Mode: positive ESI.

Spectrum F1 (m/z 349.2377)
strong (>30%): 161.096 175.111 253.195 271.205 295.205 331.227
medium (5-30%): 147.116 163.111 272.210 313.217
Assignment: Tentatively Alfadolone, CC12CC(=O)C3C(CCC4CC(O)CCC43C)C1CCC2C(=O)CO (C21H32O4, [M+H]+). Class: Steroids and steroid derivatives. Confidence 0.51. RT 4.7 min.
Assigned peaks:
147.116: C11H15+
161.096: C11H13O+
163.111: C11H15O+
253.195: C19H25+
271.205: C19H27O+
313.217: C21H29O2+
331.227: C21H31O3+
Ranked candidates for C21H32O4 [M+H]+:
Alfadolone, CC12CC(=O)C3C(CCC4CC(O)CCC43C)C1CCC2C(=O)CO (0.51)
CC(=O)C1(O)CCC2C3CCC4CC(O)CCC4(C)C3C(=O)CC21C (0.19)
CC12CCC3C(CCC4=CC(=O)CC(O)C43C)C1CCC2C(O)CO (0.05)
CC(=O)C1CCC2C3CCC4CC(O)C(O)CC4(C)C3C(=O)CC12C (0.03)
not listed (0.22)

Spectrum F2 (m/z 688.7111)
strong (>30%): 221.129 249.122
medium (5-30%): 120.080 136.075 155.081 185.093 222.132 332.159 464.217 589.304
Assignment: Small ions: 136.075 C8H10NO+. RT 4.2 min.

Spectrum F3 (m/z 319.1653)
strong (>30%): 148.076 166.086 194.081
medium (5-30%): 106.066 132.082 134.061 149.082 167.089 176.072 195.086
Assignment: Likely formula C17H22N2O4 ([M+H]+, ion C17H23N2O4+). Confidence 0.88. RT 4.3 min.
Assigned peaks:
106.066: C7H8N+
134.061: C8H8NO+
148.076: C9H10NO+
166.086: C9H12NO2+
194.081: C10H12NO3+

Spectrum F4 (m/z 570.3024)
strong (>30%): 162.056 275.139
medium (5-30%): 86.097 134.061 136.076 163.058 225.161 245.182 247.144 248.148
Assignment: Small ions: 136.076 C8H10NO+, 86.097 C5H12N+. Possible markers: 136.076 (tyrosine immonium). RT 3.6 min.

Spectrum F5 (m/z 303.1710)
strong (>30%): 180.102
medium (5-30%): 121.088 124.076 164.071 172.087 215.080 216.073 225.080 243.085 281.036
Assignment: Ion formula probably C17H23N2O3+. May be an in-source fragment. Confidence 0.85. RT 4.0 min.
Assigned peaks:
121.088: C8H11N+•
124.076: C7H10NO+
164.071: C9H10NO2+
180.102: C10H14NO2+

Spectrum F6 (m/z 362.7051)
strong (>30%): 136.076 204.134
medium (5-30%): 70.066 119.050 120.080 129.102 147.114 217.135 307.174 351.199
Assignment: Small ions: 136.076 C8H10NO+, 129.102 C6H13N2O+, 70.066 C4H8N+. Possible markers: 136.076 (tyrosine immonium), 70.066 (proline immonium). RT 3.7 min.

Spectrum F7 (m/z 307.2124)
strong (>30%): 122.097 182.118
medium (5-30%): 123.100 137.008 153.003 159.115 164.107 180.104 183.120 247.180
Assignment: Small ions: 164.107 C10H14NO+, 122.097 C8H12N+. RT 4.8 min.

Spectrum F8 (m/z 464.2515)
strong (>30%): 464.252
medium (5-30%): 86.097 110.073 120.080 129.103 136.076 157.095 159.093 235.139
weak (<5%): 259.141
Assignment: Likely formula C22H33N5O6 ([M+H]+, ion C22H34N5O6+). Class: Polypeptides. A better scan would help confirm this. Confidence 0.87. RT 3.6 min.
Assigned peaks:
86.097: C5H12N+
120.080: C8H10N+
129.103: C6H13N2O+
136.076: C8H10NO+
464.252: C22H34N5O6+ precursor
Ranked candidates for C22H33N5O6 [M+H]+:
CC(C)CC(N)C(=O)NC(CCC(N)=O)C(=O)NCC(=O)NC(Cc1ccccc1)C(=O)O (in silico) (0.11)
CCC(C)C(N)C(=O)NC(CCC(N)=O)C(=O)NCC(=O)NC(Cc1ccccc1)C(=O)O (in silico) (0.03)
not listed (0.86)

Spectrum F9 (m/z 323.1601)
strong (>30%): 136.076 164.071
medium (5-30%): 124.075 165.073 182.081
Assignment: Ion formula probably C16H23N2O5+. Confidence 0.51. RT 3.7 min.
Assigned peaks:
124.075: C7H10NO+
136.076: C8H10NO+
164.071: C9H10NO2+
182.081: C9H12NO3+

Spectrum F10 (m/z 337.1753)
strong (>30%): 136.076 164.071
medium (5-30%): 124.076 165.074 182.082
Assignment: Ion formula probably C17H25N2O5+. Confidence 0.54. RT 4.1 min.
Assigned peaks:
124.076: C7H10NO+
136.076: C8H10NO+
164.071: C9H10NO2+
182.082: C9H12NO3+

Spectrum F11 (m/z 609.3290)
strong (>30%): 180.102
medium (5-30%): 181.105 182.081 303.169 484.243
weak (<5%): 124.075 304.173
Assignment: Likely formula C33H44N4O7 ([M+H]+, ion C33H45N4O7+). Class: Tetrapyrroles and derivatives. Confidence 0.87. RT 5.0 min.
Assigned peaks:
124.075: C7H10NO+
180.102: C10H14NO2+
182.081: C9H12NO3+
Ranked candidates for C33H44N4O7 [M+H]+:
CCC1=C(C)C(Cc2[nH]c(Cc3[nH]c(CC4NC(=O)C(C)=C4CCO)c(C)c3CCC(=O)O)c(CCC(=O)O)c2C)NC1=O (0.30)
CC=C1C(=O)NC(Cc2[nH]c(Cc3[nH]c(=CC4NC(=O)C(C)C4CC)c(=CO)c3CCC(=O)O)c(CCC(=O)O)c2C)C1C (0.04)
CCC1C(=O)NC(Cc2[nH]c(Cc3[nH]c(C=C4NC(=O)C(C)C4CC)c(C)c3CCC(=O)O)c(CCC(=O)O)c2C)C1=CO (0.04)
not listed (0.62)

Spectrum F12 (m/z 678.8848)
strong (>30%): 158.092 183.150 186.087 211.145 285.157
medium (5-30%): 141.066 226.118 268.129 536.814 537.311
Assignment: Small ions: 141.066 C6H9N2O2+. RT 4.0 min.

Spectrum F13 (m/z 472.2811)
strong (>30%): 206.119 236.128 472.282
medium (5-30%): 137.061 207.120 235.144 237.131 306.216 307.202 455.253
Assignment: Ion formula probably C26H38N3O5+. Confidence 0.64. RT 3.7 min.
Assigned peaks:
137.061: C8H9O2+
206.119: C12H16NO2+
235.144: C13H19N2O2+
236.128: C13H18NO3+
307.202: C17H27N2O3+
472.282: C26H38N3O5+ precursor
Ranked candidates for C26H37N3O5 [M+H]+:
COc1cc(CCC(=O)NCCCN(CCCCN)C(=O)CCc2ccc(O)cc2)ccc1O (in silico) (0.07)
COc1cc(CCC(=O)NCCCCNCCCNC(=O)CCc2ccc(O)cc2)ccc1O (in silico) (0.03)
not listed (0.90)

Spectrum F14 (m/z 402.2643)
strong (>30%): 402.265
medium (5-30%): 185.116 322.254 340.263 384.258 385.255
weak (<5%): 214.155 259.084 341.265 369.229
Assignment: Ion formula probably C24H36NO4+. A better scan would help confirm this. RT 4.0 min.

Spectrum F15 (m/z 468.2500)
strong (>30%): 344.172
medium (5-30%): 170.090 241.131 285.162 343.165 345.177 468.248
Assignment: Ion formula probably C26H34N3O5+. A better scan would help confirm this. RT 4.3 min.

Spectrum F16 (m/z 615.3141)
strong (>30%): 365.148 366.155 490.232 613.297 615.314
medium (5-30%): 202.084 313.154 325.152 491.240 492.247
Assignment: Tentatively Urobilinogen, CCC1=C(C)C(Cc2[nH]c(Cc3[nH]c(CC4NC(=O)C(C)=C4CC)c(C)c3CCC(=O)O)c(CCC(=O)O)c2C)NC1=O (C33H44N4O6, [M+Na]+). Class: Tetrapyrroles and derivatives. Confidence 0.62. RT 4.5 min.
Assigned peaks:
202.084: C10H13NNaO2+
313.154: C18H21N2O3+
365.148: C19H22N2NaO4+
490.232: C26H33N3NaO5+
492.247: C26H35N3NaO5+
615.314: C33H44N4NaO6+ precursor
Ranked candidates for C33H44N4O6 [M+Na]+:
Urobilinogen, CCC1=C(C)C(Cc2[nH]c(Cc3[nH]c(CC4NC(=O)C(C)=C4CC)c(C)c3CCC(=O)O)c(CCC(=O)O)c2C)NC1=O (0.62)
CCC1=C(C)C(Cc2[nH]c(Cc3[nH]c(CC4NC(=O)C(CC)=C4C)c(C)c3CCC(=O)O)c(CCC(=O)O)c2C)NC1=O (0.05)
not listed (0.33)

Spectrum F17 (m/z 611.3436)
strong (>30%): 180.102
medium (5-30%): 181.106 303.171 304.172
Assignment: Ion formula probably C33H47N4O7+. Class: Tetrapyrroles and derivatives. Confidence 0.88. RT 4.9 min.
Assigned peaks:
180.102: C10H14NO2+
303.171: C17H23N2O3+

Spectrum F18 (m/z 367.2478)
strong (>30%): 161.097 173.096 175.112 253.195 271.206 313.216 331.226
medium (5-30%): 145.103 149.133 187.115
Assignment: Tentatively Cortolone, CC12CCC(O)CC1CCC1C2C(=O)CC2(C)C1CCC2(O)C(O)CO (C21H34O5, [M+H]+). Class: Steroids and steroid derivatives. Confidence 0.54. RT 4.7 min.
Assigned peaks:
149.133: C11H17+
173.096: C12H13O+
175.112: C12H15O+
253.195: C19H25+
271.206: C19H27O+
Ranked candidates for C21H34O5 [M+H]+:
Cortolone, CC12CCC(O)CC1CCC1C2C(=O)CC2(C)C1CCC2(O)C(O)CO (0.54)
not listed (0.46)

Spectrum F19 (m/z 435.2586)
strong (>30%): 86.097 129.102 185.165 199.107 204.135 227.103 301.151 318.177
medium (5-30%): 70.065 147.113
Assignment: Likely formula C20H36N4O5 ([M+Na]+, ion C20H36N4NaO5+). Class: Polypeptides. Another ion of the same compound would help confirm this. Confidence 0.90. RT 3.5 min.
Assigned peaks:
70.065: C4H8N+
86.097: C5H12N+
129.102: C6H13N2O+
147.113: C6H15N2O2+
185.165: C10H21N2O+
204.135: C8H18N3O3+
227.103: C10H15N2O4+
301.151: C12H21N4O5+

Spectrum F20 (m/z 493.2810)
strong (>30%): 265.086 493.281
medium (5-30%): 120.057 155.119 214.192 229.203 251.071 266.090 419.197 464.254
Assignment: Tentatively O=C1C2c3cc(ccc3OC2c2ccc(O)cc2)C2CC(O)=NCCCN1CCCCNCCCN2 or a related isomer (C28H36N4O4, [M+H]+). Confidence 0.51. RT 3.6 min.
Assigned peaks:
155.119: C8H15N2O+
214.192: C11H24N3O+
229.203: C11H25N4O+
251.071: C16H11O3+
265.086: C17H13O3+
419.197: C25H27N2O4+
464.254: C27H34N3O4+
493.281: C28H37N4O4+ precursor
Ranked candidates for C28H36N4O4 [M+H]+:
O=C1C2c3cc(ccc3OC2c2ccc(O)cc2)C2CC(O)=NCCCN1CCCCNCCCN2 (0.35)
O=C1CC2NCCCNCCCCN(CCCN1)C(=O)C=Cc1ccc(O)c(c1)Oc1ccc2cc1 (0.12)
O=C1CC2NCCCNCCCCN(CCCN1)C(=O)C1c3c(cccc32)OC1c1ccc(O)cc1 (0.11)
O=C1CC2NCCCCNCCCN(CCCN1)C(=O)C1c3cc2ccc3OC1c1ccc(O)cc1 (0.06)
not listed (0.36)

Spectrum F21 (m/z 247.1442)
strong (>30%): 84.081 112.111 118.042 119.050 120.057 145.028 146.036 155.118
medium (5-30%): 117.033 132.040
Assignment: Small ions: 155.118 C8H15N2O+, 84.081 C5H10N+. Possible markers: 84.081 (lysine or pipecolate immonium). RT 3.6 min.

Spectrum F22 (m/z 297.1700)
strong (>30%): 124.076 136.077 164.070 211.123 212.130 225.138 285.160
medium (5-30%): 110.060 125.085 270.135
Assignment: Small ions: 124.076 C7H10NO+, 110.060 C6H8NO+. RT 4.5 min.

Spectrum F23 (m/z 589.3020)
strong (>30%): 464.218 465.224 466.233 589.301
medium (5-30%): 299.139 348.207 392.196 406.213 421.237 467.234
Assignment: Likely formula C33H40N4O6 ([M+H]+, ion C33H41N4O6+). Class: Tetrapyrroles and derivatives. Confidence 0.87. RT 5.0 min.
Assigned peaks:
299.139: C17H19N2O3+
348.207: C22H26N3O+
392.196: C23H26N3O3+
406.213: C24H28N3O3+
421.237: C25H31N3O3+•
464.218: C26H30N3O5+
589.301: C33H41N4O6+ precursor
Ranked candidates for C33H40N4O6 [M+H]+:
CC=C1C(=CC2=NC(=Cc3[nH]c(CC4NC(=O)C(CC)=C4C)c(C)c3CCC(=O)O)C(CCC(=O)O)=C2C)NC(=O)C1C (in silico) (0.13)
not listed (0.87)

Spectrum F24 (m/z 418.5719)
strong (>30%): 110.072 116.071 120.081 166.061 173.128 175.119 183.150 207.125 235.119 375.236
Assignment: Small ions: 120.081 C8H10N+, 116.071 C5H10NO2+, 110.072 C5H8N3+. Possible markers: 120.081 (phenylalanine immonium), 110.072 (histidine immonium). RT 4.0 min.

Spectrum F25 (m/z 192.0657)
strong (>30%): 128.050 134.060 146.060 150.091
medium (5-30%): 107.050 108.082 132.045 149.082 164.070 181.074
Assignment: Likely formula C10H9NO3 ([M+H]+, ion C10H10NO3+). Confidence 0.79. RT 3.5 min.
Assigned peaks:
107.050: C7H7O+
128.050: C9H6N+
132.045: C8H6NO+
134.060: C8H8NO+
146.060: C9H8NO+

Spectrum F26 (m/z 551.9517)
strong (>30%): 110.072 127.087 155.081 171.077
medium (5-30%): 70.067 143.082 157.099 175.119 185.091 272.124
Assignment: Small ions: 171.077 C7H11N2O3+, 155.081 C7H11N2O2+, 143.082 C6H11N2O2+, 127.087 C6H11N2O+, 110.072 C5H8N3+. Possible markers: 110.072 (histidine immonium). RT 3.7 min.

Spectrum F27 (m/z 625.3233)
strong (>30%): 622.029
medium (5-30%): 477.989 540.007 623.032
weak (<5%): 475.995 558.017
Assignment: Ion formula probably C33H45N4O8+. Another ion of the same compound would help confirm this. Some main peaks are unassigned, so the spectrum may be mixed. RT 4.1 min.

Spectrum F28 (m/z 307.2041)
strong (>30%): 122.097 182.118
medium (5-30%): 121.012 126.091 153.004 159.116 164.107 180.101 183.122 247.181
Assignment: Unknown. RT 4.8 min.

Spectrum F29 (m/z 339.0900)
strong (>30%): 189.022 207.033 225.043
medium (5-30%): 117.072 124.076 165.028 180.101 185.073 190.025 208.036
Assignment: Likely siloxane background ion. Confidence 0.95. RT 4.5 min.

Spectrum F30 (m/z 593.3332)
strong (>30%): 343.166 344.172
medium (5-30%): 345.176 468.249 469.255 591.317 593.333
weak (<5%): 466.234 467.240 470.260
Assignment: Likely formula C33H44N4O6 ([M+H]+, ion C33H45N4O6+). RT 4.5 min.

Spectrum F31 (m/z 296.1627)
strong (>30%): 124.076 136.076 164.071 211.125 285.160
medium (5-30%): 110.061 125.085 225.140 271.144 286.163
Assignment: Small ions: 136.076 C8H10NO+, 124.076 C7H10NO+, 110.061 C6H8NO+. Possible markers: 136.076 (tyrosine immonium). RT 4.5 min.

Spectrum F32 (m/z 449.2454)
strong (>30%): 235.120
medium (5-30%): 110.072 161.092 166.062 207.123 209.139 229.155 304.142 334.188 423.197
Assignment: Probably not a sample metabolite as such: magnesium adduct ion, MgC17H37N4O8+. Confidence 0.81. RT 4.0 min.

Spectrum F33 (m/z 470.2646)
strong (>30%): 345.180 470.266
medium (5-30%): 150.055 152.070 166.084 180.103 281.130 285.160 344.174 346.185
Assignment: Ion formula probably C26H36N3O5+. May be an in-source fragment. RT 4.3 min.

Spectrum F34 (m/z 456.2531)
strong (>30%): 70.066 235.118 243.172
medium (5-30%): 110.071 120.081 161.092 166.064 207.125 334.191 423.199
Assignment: Small ions: 161.092 C6H13N2O3+, 120.081 C8H10N+, 110.071 C5H8N3+. Possible markers: 120.081 (phenylalanine immonium), 110.071 (histidine immonium). RT 4.3 min.

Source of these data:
Organism or sample type: Acinonyx jubatus
Mass spectrometer: maXis
Health: healthy
Treatment: diet change to new meat diet
Time: Pre-transition
Method: C18 positive ESI maXis
Material: feces
Title: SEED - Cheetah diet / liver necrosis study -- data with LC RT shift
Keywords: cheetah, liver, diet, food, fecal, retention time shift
